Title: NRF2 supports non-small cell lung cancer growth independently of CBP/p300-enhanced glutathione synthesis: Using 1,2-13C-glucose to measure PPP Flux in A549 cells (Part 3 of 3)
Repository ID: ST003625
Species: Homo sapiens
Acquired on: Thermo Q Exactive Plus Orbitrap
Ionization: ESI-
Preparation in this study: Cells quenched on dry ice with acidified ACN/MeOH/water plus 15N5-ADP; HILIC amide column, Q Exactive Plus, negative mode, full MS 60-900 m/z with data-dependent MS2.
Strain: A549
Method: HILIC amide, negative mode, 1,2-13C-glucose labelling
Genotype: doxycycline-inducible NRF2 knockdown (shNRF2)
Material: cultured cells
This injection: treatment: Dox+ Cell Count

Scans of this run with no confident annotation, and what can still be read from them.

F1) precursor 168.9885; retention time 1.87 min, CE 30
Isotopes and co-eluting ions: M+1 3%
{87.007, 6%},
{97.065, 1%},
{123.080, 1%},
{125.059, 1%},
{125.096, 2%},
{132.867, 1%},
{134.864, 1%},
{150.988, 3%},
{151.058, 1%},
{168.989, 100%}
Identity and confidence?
Likely inorganic or metal-containing ion. This scan alone may not settle the call. Confidence 0.77.

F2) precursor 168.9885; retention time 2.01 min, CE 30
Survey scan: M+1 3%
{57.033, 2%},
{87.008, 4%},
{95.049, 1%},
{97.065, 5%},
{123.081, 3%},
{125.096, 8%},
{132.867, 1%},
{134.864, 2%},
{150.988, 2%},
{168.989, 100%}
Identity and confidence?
Likely inorganic or metal-containing ion. This scan alone may not settle the call. Confidence 0.78.

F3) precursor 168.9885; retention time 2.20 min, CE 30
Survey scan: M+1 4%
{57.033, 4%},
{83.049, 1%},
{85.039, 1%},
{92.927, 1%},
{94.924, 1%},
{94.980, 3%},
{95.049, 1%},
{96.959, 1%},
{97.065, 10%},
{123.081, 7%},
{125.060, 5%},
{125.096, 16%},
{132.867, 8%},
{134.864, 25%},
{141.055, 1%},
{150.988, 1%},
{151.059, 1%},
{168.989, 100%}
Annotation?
Likely inorganic or metal-containing ion. Confidence 0.80.

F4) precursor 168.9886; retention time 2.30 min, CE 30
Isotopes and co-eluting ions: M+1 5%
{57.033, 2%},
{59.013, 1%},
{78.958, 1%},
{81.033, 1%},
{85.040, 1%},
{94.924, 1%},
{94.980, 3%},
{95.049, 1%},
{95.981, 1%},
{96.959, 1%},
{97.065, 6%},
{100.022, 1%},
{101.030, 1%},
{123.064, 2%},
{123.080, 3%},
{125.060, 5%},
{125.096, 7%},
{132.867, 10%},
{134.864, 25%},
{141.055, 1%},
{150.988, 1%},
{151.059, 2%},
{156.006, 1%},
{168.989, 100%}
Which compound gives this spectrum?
Likely inorganic or metal-containing ion. Confidence 0.80.

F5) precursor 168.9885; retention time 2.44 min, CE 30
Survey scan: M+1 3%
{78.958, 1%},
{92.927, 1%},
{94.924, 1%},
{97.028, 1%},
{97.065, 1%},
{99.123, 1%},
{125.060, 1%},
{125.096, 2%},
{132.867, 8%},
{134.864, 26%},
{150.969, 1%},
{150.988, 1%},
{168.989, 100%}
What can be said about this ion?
Likely inorganic or metal-containing ion. Confidence 0.80.

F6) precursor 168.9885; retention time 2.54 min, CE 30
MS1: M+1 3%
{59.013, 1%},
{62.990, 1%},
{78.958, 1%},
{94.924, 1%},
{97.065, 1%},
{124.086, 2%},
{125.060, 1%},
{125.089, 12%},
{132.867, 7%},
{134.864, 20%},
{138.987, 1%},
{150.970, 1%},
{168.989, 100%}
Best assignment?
Likely inorganic or metal-containing ion. Confidence 0.80.

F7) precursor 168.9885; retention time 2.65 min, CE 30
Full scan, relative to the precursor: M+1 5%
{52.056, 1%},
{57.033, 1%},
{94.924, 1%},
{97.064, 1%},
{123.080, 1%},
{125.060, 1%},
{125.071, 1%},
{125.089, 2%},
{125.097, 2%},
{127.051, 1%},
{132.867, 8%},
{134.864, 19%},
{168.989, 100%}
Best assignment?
Likely inorganic or metal-containing ion. Confidence 0.80.

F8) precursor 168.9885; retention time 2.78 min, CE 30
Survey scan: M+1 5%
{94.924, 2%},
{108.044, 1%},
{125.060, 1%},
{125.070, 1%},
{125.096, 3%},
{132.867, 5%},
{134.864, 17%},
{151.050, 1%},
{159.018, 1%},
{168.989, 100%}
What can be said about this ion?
Likely inorganic or metal-containing ion. Confidence 0.80.

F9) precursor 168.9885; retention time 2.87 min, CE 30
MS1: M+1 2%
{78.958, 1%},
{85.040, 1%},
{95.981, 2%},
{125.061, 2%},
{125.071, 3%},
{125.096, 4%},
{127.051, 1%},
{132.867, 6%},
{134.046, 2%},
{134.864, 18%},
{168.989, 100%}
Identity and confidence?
Likely inorganic or metal-containing ion. Confidence 0.80.

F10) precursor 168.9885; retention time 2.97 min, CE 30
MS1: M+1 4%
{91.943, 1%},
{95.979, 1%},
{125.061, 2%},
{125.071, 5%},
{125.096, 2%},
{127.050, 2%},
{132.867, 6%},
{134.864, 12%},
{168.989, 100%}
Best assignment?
Likely inorganic or metal-containing ion. Confidence 0.80.

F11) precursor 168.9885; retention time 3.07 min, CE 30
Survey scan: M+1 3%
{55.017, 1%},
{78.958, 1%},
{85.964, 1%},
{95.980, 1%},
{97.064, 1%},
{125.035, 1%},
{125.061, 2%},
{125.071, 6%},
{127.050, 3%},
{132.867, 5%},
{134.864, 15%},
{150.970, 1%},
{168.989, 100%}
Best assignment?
Likely inorganic or metal-containing ion. This scan alone may not settle the call. Confidence 0.78.

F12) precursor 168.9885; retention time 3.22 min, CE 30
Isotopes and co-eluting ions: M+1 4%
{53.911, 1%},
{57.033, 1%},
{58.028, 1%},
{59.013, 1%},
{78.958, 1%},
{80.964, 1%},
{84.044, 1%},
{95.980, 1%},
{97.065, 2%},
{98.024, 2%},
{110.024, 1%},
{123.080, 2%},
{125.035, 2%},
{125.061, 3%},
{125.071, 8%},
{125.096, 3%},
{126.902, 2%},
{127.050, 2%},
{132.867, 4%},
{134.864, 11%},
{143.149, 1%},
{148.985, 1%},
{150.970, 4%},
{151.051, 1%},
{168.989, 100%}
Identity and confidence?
Likely inorganic or metal-containing ion. This scan alone may not settle the call. Confidence 0.78.

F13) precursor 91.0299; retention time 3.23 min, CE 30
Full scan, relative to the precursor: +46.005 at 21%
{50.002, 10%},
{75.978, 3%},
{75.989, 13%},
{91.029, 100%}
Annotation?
Tentative composition C5H3N2-. This scan alone may not settle the call.

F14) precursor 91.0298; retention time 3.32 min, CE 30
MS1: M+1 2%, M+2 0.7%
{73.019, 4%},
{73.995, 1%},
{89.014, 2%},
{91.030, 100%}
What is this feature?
Tentative composition C5H3N2-. This scan alone may not settle the call.

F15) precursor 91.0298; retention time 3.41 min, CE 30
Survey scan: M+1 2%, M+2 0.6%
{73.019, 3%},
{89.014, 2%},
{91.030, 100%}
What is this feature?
Tentative composition C5H3N2-. This scan alone may not settle the call.

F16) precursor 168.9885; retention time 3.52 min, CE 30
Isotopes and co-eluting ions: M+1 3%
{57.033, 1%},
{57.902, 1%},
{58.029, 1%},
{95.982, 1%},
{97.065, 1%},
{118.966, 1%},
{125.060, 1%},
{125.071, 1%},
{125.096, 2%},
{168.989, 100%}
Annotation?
Likely inorganic or metal-containing ion. This scan alone may not settle the call. Confidence 0.78.

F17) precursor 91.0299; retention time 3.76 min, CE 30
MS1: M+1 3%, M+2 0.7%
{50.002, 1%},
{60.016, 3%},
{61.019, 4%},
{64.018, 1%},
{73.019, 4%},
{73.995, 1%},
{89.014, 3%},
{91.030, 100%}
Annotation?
Tentative composition C5H3N2-. This spectrum alone may not be enough to confirm it.

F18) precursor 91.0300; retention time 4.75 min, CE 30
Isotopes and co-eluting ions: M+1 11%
{50.002, 6%} C3N- loss of C2H3N,
{64.018, 1%} C4H2N- loss of HCN,
{73.019, 2%},
{89.014, 2%},
{91.029, 100%} C5H3N2- precursor
Which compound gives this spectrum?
Tentative composition C5H3N2-. Confidence 0.61.
Possible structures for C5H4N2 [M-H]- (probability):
Pyrrole-2-carbonitrile, N#Cc1ccc[nH]1 19%
1H-pyrrole-3-carbonitrile, N#Cc1cc[nH]c1 7%
pent-2-enedinitrile, N#CC=CCC#N 4%
something else 70%

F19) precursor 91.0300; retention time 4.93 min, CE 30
{50.002, 3%} C3N- loss of C2H3N,
{64.018, 1%} C4H2N- loss of HCN,
{89.014, 2%},
{91.030, 100%} C5H3N2- precursor
Best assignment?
Likely formula C5H4N2 ([M-H]-, ion C5H3N2-). Confidence 0.84.
